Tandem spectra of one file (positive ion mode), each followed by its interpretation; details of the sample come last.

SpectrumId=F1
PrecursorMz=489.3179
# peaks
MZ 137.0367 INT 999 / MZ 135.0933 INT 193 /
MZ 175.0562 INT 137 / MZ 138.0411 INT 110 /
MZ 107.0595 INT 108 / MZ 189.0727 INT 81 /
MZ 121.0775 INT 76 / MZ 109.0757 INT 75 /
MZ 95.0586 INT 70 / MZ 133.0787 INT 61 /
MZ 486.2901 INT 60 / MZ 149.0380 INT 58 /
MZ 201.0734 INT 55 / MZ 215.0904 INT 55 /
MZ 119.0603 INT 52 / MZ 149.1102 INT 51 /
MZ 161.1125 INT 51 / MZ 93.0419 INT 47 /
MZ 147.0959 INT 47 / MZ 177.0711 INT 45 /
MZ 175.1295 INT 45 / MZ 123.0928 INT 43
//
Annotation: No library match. Formula: undetermined. Low-mass fragments fit 119.0603 C7H7N2+, 109.0757 C6H9N2+. Observed at 260 s.

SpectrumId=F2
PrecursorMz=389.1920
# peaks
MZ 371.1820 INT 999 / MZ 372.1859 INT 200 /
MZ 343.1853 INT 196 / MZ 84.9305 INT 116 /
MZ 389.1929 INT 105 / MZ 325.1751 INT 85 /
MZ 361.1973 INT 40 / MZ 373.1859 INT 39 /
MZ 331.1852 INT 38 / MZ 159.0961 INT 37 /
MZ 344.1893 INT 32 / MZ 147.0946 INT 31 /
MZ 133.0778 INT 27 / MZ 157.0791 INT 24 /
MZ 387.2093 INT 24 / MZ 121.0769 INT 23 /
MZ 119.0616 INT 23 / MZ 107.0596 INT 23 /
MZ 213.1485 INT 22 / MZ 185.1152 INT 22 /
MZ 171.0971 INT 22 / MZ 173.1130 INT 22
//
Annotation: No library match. Ranked ion formulas (unconfirmed): C17H29N2O8+, score 0.90. The first would be C17H28N2O8 as [M+H]+. If C17H29N2O8+: fragments: 371.1820 C17H27N2O7+, 361.1973 C16H29N2O7+, 343.1853 C16H27N2O6+, 325.1751 C16H25N2O5+. Precursor loses CH2O2 to 343.1853. Observed at 303 s.

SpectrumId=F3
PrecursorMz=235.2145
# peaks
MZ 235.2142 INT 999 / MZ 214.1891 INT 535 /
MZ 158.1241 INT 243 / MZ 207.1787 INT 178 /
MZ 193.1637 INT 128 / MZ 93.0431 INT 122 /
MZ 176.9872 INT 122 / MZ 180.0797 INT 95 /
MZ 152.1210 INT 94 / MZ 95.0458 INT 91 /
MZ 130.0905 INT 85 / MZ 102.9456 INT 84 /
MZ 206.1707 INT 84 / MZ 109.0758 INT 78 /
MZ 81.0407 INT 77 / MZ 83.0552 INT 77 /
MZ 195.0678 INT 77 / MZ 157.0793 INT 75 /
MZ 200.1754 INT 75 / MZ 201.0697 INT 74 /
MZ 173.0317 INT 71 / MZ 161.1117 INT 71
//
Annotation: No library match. Formula: undetermined. Observed at 201 s.

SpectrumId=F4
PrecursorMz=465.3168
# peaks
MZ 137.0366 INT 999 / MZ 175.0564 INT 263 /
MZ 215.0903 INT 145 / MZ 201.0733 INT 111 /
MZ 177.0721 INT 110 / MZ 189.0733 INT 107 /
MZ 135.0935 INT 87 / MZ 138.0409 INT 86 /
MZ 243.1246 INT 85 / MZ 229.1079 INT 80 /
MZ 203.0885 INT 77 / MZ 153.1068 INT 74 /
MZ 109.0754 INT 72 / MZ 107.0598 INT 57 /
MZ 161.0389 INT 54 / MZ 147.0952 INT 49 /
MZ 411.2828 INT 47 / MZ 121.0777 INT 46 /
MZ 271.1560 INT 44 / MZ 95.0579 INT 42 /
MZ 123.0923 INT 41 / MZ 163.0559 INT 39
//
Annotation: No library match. Formula: undetermined. Low-mass fragments fit 109.0754 C6H9N2+, 107.0598 C6H7N2+. Observed at 218 s.

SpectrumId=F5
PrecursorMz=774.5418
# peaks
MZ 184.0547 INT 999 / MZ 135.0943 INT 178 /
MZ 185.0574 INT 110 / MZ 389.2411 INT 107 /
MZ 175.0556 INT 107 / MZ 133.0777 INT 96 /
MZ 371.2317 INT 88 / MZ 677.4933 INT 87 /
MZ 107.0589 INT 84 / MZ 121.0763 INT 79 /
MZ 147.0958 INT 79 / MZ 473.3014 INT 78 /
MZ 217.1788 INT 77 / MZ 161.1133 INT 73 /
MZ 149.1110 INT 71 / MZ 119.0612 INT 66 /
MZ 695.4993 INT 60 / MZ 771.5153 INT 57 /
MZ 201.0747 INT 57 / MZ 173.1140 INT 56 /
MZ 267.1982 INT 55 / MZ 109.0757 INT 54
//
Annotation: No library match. Formula: undetermined. Low-mass fragments fit 121.0763 C7H9N2+, 109.0757 C6H9N2+. Observed at 471 s.

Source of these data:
Source: Sarcophyton glaucum
MS platform: maXis
Extract: dichloromethane-methanol (1:1)
Latitude and longitude as deposited: 7.70 N, 134.56 E
Method: C18 reverse phase, ESI positive, maXis
Genotype: clade F
Material: soft coral tissue, dried
Study: Sarcophyton coral samples from Palau
